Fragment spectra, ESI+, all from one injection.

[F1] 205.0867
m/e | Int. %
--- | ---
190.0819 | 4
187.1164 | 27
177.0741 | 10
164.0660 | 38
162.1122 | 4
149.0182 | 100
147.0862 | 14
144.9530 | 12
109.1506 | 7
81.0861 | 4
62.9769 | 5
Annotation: Tentative composition C12H13O3+. A better scan would help confirm this. Much of the strong signal is not assigned to this ion. Retention 31.6 min.

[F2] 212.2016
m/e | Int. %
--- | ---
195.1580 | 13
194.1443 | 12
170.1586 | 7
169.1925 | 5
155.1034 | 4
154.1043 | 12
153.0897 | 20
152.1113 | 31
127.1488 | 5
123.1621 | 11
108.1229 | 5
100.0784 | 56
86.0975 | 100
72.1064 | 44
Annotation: Likely formula C13H25NO ([M+H]+, ion C13H26NO+). Retention 30.7 min.

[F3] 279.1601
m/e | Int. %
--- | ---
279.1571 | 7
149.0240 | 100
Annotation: Likely formula C16H22O4 ([M+H]+, ion C16H23O4+). Likely class: Benzene and substituted derivatives. A better scan would help confirm this. (p = 0.83). Retention 31.5 min.
Chance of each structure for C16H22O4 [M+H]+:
Dibutyl phthalate, CCCCOC(=O)c1ccccc1C(=O)OCCCC 29%
Diisobutyl phthalate, CC(C)COC(=O)c1ccccc1C(=O)OCC(C)C 6%
Octyl hydrogen phthalate, CCCCCCCCOC(=O)c1ccccc1C(=O)O 5%
none of these 60%
Peaks:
279.1571 C16H23O4+ precursor
149.0240 C8H5O3+

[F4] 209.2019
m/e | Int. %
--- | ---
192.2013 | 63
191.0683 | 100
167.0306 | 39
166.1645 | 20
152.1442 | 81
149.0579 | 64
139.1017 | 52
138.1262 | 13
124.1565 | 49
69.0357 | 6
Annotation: Tentative composition C13H25N2+. A better scan would help confirm this. Retention 31.7 min.

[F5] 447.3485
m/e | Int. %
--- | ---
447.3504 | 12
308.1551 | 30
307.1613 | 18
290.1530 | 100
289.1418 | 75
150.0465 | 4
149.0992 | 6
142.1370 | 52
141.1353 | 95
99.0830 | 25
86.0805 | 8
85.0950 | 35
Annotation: Tentative composition C28H47O4+. Much of the strong signal is not assigned to this ion. Retention 31.3 min.

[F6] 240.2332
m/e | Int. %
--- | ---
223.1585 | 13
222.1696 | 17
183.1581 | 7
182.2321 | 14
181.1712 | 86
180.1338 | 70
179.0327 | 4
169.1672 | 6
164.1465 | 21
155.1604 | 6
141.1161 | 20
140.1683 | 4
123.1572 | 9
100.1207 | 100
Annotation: Tentative composition C15H30NO+. A better scan would help confirm this. Retention 31.6 min.

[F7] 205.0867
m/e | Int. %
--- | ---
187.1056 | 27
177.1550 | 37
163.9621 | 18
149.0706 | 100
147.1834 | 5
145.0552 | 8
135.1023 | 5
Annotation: Tentative composition C12H13O3+. A better scan would help confirm this. Much of the strong signal is not assigned to this ion. Retention 31.4 min.

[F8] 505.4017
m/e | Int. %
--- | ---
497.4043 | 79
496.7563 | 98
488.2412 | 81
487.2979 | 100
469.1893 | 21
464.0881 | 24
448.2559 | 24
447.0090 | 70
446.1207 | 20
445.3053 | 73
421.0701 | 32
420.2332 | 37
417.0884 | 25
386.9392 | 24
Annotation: Tentative composition C30H53N2O4+. A better scan would help confirm this. Retention 30.8 min.

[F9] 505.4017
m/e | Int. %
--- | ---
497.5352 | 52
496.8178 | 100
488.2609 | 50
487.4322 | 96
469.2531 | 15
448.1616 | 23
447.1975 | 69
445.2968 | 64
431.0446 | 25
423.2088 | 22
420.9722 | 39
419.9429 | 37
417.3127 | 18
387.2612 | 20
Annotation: Tentative composition C30H53N2O4+. A better scan would help confirm this. Retention 31.9 min.

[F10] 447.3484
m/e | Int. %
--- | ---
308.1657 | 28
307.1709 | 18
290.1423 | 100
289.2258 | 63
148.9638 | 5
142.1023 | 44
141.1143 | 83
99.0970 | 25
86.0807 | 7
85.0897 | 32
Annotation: Tentative composition C28H47O4+. A better scan would help confirm this. Much of the strong signal is not assigned to this ion. Retention 31.0 min.

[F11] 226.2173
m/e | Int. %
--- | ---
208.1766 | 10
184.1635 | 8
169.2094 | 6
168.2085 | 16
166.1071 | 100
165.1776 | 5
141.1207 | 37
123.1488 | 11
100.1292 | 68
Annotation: Tentative composition C14H28NO+. A better scan would help confirm this. Retention 31.9 min.

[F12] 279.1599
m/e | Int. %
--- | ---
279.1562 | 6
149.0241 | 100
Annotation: Likely formula C16H22O4 ([M+H]+, ion C16H23O4+). Likely class: Benzene and substituted derivatives. (p = 0.78). Retention 31.7 min.
Chance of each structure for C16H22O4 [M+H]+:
Dibutyl phthalate, CCCCOC(=O)c1ccccc1C(=O)OCCCC 30%
Diisobutyl phthalate, CC(C)COC(=O)c1ccccc1C(=O)OCC(C)C 6%
Octyl hydrogen phthalate, CCCCCCCCOC(=O)c1ccccc1C(=O)O 5%
none of these 59%
Peaks:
149.0241 C8H5O3+

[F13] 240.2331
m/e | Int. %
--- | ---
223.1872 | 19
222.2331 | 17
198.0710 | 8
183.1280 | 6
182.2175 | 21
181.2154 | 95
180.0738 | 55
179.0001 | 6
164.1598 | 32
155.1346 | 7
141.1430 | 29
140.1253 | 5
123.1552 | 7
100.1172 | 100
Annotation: Tentative composition C15H30NO+. A better scan would help confirm this. Retention 31.3 min.

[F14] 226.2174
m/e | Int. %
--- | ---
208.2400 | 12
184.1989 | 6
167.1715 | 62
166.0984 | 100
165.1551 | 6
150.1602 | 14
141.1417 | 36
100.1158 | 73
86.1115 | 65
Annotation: Tentative composition C14H28NO+. A better scan would help confirm this. Retention 31.5 min.

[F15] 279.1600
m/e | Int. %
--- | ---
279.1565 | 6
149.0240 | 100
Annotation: Likely formula C16H22O4 ([M+H]+, ion C16H23O4+). Likely class: Benzene and substituted derivatives. (p = 0.74). Retention 32.1 min.
Chance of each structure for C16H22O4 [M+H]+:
Dibutyl phthalate, CCCCOC(=O)c1ccccc1C(=O)OCCCC 35%
Diisobutyl phthalate, CC(C)COC(=O)c1ccccc1C(=O)OCC(C)C 8%
Octyl hydrogen phthalate, CCCCCCCCOC(=O)c1ccccc1C(=O)O 6%
none of these 51%
Peaks:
149.0240 C8H5O3+

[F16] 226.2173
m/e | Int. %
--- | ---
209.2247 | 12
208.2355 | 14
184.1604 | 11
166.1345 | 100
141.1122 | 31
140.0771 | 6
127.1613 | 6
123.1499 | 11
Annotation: Tentative composition C14H28NO+. A better scan would help confirm this. Retention 30.6 min.

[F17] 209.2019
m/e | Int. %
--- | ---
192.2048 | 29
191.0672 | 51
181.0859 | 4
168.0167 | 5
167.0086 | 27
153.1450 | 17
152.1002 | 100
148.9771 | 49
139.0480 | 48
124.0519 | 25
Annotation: Reads as siloxane background ion. A better scan would help confirm this. (p = 0.93). Retention 30.7 min.

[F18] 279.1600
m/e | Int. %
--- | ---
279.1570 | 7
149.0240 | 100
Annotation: Likely formula C16H22O4 ([M+H]+, ion C16H23O4+). Likely class: Benzene and substituted derivatives. (p = 0.82). Retention 30.5 min.
Chance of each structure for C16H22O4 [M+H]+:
Dibutyl phthalate, CCCCOC(=O)c1ccccc1C(=O)OCCCC 35%
Diisobutyl phthalate, CC(C)COC(=O)c1ccccc1C(=O)OCC(C)C 6%
Octyl hydrogen phthalate, CCCCCCCCOC(=O)c1ccccc1C(=O)O 5%
none of these 54%
Peaks:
279.1570 C16H23O4+ precursor
149.0240 C8H5O3+

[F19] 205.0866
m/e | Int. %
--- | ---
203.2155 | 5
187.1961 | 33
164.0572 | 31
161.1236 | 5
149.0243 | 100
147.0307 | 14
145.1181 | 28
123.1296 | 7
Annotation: The ion is C12H13O3+. Retention 30.8 min.

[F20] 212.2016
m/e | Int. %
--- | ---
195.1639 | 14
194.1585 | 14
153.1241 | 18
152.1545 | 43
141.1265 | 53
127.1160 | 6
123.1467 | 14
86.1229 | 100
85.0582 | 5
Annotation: Tentative composition C13H26NO+. A better scan would help confirm this. Retention 32.2 min.

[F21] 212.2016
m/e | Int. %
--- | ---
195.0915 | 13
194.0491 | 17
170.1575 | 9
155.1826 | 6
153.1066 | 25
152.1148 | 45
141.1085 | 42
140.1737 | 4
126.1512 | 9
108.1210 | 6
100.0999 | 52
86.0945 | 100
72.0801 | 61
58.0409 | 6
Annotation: Tentative composition C13H26NO+. Retention 31.8 min.

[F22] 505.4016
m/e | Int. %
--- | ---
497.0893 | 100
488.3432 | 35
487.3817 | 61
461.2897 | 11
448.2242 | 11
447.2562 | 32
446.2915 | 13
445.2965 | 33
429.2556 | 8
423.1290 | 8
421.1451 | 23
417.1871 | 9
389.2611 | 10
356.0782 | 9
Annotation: Tentative composition C30H53N2O4+. A better scan would help confirm this. Retention 30.6 min.

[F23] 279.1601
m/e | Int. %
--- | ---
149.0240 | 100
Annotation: Likely formula C16H22O4 ([M+H]+, ion C16H23O4+). Likely class: Benzene and substituted derivatives. (p = 0.86). Retention 30.9 min.
Chance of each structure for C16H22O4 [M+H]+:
Dibutyl phthalate, CCCCOC(=O)c1ccccc1C(=O)OCCCC 35%
Diisobutyl phthalate, CC(C)COC(=O)c1ccccc1C(=O)OCC(C)C 7%
Octyl hydrogen phthalate, CCCCCCCCOC(=O)c1ccccc1C(=O)O 6%
none of these 52%
Peaks:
149.0240 C8H5O3+

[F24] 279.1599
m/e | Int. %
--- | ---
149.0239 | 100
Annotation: Likely formula C16H22O4 ([M+H]+, ion C16H23O4+). Likely class: Benzene and substituted derivatives. A better scan would help confirm this. (p = 0.78). Retention 30.7 min.
Chance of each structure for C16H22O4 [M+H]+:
Dibutyl phthalate, CCCCOC(=O)c1ccccc1C(=O)OCCCC 31%
Diisobutyl phthalate, CC(C)COC(=O)c1ccccc1C(=O)OCC(C)C 6%
Octyl hydrogen phthalate, CCCCCCCCOC(=O)c1ccccc1C(=O)O 6%
none of these 57%
Peaks:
149.0239 C8H5O3+

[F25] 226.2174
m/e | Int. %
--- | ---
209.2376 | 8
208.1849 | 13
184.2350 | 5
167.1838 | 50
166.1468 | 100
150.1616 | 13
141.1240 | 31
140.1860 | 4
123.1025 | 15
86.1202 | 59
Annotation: Tentative composition C14H28NO+. A better scan would help confirm this. Retention 31.4 min.

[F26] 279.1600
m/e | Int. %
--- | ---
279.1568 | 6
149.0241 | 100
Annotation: Likely formula C16H22O4 ([M+H]+, ion C16H23O4+). Likely class: Benzene and substituted derivatives. (p = 0.81). Retention 31.1 min.
Chance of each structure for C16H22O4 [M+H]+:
Dibutyl phthalate, CCCCOC(=O)c1ccccc1C(=O)OCCCC 35%
Diisobutyl phthalate, CC(C)COC(=O)c1ccccc1C(=O)OCC(C)C 7%
Octyl hydrogen phthalate, CCCCCCCCOC(=O)c1ccccc1C(=O)O 6%
none of these 52%
Peaks:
149.0241 C8H5O3+

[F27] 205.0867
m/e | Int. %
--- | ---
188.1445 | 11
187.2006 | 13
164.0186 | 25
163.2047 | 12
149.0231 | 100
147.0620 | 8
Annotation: Tentative composition C12H13O3+. A better scan would help confirm this. (p = 0.73). Retention 32.0 min.
Chance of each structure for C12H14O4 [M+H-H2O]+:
Diethyl phthalate, CCOC(=O)c1ccccc1C(=O)OCC 12%
none of these 88%
Peaks:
149.0231 C8H5O3+ (loss of C4H8)

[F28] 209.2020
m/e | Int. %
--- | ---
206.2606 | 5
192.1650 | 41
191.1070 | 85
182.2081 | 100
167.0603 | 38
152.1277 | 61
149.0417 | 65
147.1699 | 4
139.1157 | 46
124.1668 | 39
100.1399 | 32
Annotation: Reads as siloxane background ion. A better scan would help confirm this. (p = 0.91). Retention 31.3 min.

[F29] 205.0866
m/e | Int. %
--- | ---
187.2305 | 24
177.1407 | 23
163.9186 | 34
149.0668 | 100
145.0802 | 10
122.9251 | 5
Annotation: Tentative composition C12H13O3+. A better scan would help confirm this. Much of the strong signal is not assigned to this ion. Retention 31.2 min.

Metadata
MS platform: LTQ Velos ETD
Study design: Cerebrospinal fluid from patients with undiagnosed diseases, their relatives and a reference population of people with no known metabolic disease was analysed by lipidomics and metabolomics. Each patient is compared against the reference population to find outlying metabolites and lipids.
Method: LC-MS/MS lipidomics, positive mode
Run type: pooled QC
Dataset: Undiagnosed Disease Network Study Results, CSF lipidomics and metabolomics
